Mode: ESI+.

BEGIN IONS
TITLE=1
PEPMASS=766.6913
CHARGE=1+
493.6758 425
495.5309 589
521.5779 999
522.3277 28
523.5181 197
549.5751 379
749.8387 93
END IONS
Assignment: The ion is C47H92NO6+. A better scan would help confirm this. Elutes at 26.7 min.

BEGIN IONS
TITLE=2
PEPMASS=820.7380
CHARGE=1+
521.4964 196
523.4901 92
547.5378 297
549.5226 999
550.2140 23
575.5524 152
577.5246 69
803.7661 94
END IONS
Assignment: Best ion formula, uncertain: C51H98NO6+. A better scan would help confirm this. Elutes at 27.3 min.

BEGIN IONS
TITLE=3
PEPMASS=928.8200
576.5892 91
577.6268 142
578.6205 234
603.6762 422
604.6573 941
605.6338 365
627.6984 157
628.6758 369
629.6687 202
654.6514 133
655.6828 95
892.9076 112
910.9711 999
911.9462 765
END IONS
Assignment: Best ion formula, uncertain: C59H108NO6+. What was isolated is the M+2 isotope of that ion. Elutes at 28.1 min.

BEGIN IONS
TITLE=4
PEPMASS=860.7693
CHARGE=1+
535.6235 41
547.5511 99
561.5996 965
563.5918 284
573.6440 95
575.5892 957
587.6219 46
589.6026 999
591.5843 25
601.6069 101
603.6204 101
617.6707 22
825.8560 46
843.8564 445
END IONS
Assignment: Best ion formula, uncertain: C54H102NO6+. A better scan would help confirm this. Elutes at 27.5 min.

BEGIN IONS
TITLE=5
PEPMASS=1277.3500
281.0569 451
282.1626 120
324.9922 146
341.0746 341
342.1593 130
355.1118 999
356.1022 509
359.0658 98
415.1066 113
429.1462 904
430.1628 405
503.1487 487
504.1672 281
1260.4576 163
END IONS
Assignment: Reads as siloxane background ion. A better scan would help confirm this. Elutes at 26.2 min.

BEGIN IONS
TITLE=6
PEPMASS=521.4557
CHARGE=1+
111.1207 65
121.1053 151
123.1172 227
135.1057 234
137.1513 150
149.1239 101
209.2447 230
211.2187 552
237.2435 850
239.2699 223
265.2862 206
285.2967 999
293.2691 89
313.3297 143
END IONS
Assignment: Best ion formula, uncertain: C33H61O4+. A better scan would help confirm this. Much of the strong signal is not assigned to this ion. Elutes at 27.3 min.

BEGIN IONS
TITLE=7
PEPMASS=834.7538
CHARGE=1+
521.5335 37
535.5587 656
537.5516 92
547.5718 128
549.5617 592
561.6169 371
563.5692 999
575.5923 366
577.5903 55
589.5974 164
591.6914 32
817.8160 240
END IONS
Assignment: The ion is C52H100NO6+. A better scan would help confirm this. Elutes at 27.5 min.

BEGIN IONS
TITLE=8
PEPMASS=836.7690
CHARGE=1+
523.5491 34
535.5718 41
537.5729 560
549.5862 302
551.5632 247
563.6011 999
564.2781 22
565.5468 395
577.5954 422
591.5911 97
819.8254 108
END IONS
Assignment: The ion is C52H102NO6+. A better scan would help confirm this. Elutes at 28.0 min.

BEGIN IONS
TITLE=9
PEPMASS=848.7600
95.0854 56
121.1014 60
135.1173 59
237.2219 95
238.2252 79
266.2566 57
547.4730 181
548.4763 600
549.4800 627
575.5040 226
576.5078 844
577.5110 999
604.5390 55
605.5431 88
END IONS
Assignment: Best ion formula, uncertain: C53H100NO6+. What was isolated is the M+2 isotope of that ion. Elutes at 27.3 min.

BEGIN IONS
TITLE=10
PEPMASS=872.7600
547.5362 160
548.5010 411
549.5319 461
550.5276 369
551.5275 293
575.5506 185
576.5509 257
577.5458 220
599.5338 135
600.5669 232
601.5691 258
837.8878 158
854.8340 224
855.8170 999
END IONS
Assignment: Best ion formula, uncertain: C55H100NO6+. What was isolated is the M+2 isotope of that ion. Elutes at 27.2 min.

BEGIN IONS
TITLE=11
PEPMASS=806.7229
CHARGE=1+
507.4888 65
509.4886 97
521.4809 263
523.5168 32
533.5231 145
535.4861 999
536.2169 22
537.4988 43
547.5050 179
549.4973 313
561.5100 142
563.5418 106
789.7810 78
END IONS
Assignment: Best ion formula, uncertain: C50H96NO6+. Much of the strong signal is not assigned to this ion. Elutes at 27.1 min.

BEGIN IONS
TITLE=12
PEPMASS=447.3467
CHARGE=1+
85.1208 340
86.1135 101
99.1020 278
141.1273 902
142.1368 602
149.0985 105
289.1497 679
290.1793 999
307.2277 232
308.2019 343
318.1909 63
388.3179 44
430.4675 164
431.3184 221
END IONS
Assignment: Best ion formula, uncertain: C28H47O4+. Much of the strong signal is not assigned to this ion. Elutes at 26.5 min.

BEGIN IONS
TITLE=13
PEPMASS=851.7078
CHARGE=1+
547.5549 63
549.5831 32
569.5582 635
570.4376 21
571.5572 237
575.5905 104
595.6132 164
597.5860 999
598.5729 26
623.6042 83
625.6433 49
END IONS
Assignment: The ion is C53H96NaO6+. A better scan would help confirm this. Elutes at 27.3 min.

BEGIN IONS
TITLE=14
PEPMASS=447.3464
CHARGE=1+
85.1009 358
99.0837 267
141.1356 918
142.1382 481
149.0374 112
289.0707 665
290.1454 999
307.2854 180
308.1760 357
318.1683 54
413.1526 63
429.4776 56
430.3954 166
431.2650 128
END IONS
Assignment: Best ion formula, uncertain: C28H47O4+. Much of the strong signal is not assigned to this ion. Elutes at 26.1 min.

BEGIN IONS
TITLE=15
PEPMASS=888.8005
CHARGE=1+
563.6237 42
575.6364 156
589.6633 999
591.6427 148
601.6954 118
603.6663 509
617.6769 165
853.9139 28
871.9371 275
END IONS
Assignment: Best ion formula, uncertain: C56H106NO6+. A better scan would help confirm this. Elutes at 28.0 min.

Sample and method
Source: Homo sapiens
Mass spectrometer: LTQ Orbitrap Velos
This injection: treatment: mock infection (no virus); extract: chloroform/methanol lipid phase (MPLEx); time: 0 h; material: hepatocarcinoma cell line cells; method: lipidomics LC-MS/MS positive mode, LTQ Orbitrap Velos
Project: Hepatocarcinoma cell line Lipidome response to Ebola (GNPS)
Tags: omics, lipidomics, Ebola
